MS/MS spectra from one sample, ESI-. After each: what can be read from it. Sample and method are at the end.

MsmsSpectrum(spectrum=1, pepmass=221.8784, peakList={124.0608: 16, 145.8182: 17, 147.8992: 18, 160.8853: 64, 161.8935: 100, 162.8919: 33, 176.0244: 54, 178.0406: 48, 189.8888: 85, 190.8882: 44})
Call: Likely inorganic or metal-containing ion. RT 12.0 min. CE 21.5.

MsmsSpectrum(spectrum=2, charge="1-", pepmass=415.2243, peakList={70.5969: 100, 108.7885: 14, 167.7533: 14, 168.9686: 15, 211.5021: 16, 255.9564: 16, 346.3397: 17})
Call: Tentative composition C23H31N2O5-. A better scan would help confirm this. Much of the strong signal is not assigned to this ion. RT 12.0 min. CE 21.5.

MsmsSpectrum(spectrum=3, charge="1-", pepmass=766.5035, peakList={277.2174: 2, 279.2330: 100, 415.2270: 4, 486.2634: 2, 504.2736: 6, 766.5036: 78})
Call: C42H73NO9P-; most likely C42H74NO9P as [M-H]-. No structure assigned. RT 12.0 min. CE 21.5.
Peak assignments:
279.2330 C18H31O2-
504.2736 C24H43NO8P-
766.5036 precursor
Ranked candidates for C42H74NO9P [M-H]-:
0.15 CCCCCC=CCC=CCCCCCCCC(=O)OCC(COP(=O)(O)OCCNC=O)OC(=O)CCCCCCCC=CCC=CCCCCC (in silico)
0.85 other

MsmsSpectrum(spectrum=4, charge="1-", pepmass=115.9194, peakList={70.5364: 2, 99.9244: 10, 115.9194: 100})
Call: Likely inorganic or metal-containing ion. A better scan would help confirm this. RT 12.0 min. CE 21.5.

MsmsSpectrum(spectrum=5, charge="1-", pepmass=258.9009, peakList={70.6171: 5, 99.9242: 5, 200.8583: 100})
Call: Likely inorganic or metal-containing ion. A better scan would help confirm this. RT 12.0 min. CE 21.5.

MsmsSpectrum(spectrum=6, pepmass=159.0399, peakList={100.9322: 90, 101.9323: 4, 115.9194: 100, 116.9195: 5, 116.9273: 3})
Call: Likely inorganic or metal-containing ion. The spectrum may be mixed. RT 12.1 min. CE 21.5.

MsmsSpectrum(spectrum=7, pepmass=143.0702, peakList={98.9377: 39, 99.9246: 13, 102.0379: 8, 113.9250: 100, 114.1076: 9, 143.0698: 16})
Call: Likely inorganic or metal-containing ion. The spectrum may be mixed. RT 12.1 min. CE 21.5.

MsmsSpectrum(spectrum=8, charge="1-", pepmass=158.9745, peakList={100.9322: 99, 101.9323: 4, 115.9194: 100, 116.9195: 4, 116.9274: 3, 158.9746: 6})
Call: Likely inorganic or metal-containing ion. RT 12.1 min. CE 21.5.

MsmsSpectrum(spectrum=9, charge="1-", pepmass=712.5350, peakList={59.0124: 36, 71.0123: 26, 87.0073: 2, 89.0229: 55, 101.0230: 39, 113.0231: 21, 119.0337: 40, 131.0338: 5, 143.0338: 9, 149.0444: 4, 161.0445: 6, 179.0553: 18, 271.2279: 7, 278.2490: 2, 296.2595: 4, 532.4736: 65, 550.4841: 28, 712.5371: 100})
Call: Composition C40H74NO9-; not identified further. RT 12.1 min. CE 21.5.

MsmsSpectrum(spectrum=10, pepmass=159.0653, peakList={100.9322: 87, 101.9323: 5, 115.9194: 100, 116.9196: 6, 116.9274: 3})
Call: Likely inorganic or metal-containing ion. The spectrum may be mixed. RT 12.1 min. CE 21.5.

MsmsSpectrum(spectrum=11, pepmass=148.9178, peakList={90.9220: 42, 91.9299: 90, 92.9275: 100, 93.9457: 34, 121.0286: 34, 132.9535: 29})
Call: Likely inorganic or metal-containing ion. The spectrum may be mixed. RT 12.1 min. CE 21.5.

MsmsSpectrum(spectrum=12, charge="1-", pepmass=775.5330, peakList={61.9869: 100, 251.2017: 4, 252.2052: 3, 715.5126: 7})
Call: Composition C41H77NO10P-; not identified further. What was isolated is the M+1 isotope of that ion. RT 12.1 min. CE 21.5.

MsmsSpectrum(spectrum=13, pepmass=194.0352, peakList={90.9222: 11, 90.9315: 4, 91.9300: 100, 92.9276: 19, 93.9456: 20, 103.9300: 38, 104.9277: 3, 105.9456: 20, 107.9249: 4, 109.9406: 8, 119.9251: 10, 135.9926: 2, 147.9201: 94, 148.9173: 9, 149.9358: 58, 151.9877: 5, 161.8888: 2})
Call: Likely inorganic or metal-containing ion. The spectrum may be mixed. RT 12.1 min. CE 21.5.

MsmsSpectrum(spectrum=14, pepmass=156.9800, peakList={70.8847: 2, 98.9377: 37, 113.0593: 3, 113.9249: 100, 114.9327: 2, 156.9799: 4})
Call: Likely inorganic or metal-containing ion. RT 12.1 min. CE 21.5.

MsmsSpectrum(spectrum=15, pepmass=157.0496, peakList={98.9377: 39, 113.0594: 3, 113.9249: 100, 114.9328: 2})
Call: Likely inorganic or metal-containing ion. The spectrum may be mixed. RT 12.1 min. CE 21.5.

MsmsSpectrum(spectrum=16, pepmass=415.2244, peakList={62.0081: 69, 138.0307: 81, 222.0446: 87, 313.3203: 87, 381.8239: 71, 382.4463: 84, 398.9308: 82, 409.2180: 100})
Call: Tentative composition C23H31N2O5-. A better scan would help confirm this. Much of the strong signal is not assigned to this ion. RT 12.1 min. CE 21.5.

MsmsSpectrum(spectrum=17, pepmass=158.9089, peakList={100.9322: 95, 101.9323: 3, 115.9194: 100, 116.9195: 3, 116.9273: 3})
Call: Likely inorganic or metal-containing ion. The spectrum may be mixed. RT 12.2 min. CE 21.5.

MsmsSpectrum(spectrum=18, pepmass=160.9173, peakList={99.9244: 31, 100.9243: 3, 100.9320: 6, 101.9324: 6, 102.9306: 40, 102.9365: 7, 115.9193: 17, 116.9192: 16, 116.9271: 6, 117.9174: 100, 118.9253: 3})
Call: Likely inorganic or metal-containing ion. The spectrum may be mixed. RT 12.2 min. CE 21.5.

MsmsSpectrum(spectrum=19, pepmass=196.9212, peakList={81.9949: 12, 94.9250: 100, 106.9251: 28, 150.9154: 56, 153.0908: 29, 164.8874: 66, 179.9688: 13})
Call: Likely inorganic or metal-containing ion. RT 12.2 min. CE 21.5.

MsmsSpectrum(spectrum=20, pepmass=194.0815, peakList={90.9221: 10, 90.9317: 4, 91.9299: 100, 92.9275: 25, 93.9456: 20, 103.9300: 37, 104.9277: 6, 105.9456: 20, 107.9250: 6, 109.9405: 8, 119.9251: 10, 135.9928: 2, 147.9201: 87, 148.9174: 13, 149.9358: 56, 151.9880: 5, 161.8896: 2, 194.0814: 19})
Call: Likely inorganic or metal-containing ion. The spectrum may be mixed. RT 12.2 min. CE 21.5.

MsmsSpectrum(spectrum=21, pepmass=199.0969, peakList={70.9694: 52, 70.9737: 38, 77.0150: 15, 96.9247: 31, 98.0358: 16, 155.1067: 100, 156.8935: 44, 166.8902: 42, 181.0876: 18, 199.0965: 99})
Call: Neutral losses: CO2 to 155.1067. RT 12.2 min. CE 21.5.

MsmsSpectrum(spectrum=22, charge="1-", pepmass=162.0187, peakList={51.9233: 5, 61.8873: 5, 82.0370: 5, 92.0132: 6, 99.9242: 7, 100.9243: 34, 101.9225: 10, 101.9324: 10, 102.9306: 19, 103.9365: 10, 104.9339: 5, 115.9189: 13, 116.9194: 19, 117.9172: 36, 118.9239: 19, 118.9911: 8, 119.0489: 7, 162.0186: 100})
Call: Likely inorganic or metal-containing ion. RT 12.2 min. CE 21.5.

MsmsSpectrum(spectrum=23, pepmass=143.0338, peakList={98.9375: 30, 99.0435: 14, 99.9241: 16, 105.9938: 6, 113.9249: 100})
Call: Likely inorganic or metal-containing ion. The spectrum may be mixed. RT 12.2 min. CE 21.5.

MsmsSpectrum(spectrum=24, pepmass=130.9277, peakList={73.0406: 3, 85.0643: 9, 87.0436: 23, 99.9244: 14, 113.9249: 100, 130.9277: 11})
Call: Likely inorganic or metal-containing ion. RT 12.2 min. CE 21.5.

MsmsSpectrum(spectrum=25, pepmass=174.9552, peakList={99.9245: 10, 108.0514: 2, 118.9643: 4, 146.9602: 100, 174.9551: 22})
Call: Likely inorganic or metal-containing ion. RT 12.2 min. CE 21.5.

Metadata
Species: Solanum lycopersicum
Acquired on: Thermo Q Exactive Plus Orbitrap
Study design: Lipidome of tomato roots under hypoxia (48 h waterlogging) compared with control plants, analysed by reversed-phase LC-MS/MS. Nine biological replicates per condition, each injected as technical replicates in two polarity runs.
Strain: Moneymaker
Material: roots
Treatment: hypoxia (48 h waterlogging)
Method: C30 reversed phase, negative mode
Extract: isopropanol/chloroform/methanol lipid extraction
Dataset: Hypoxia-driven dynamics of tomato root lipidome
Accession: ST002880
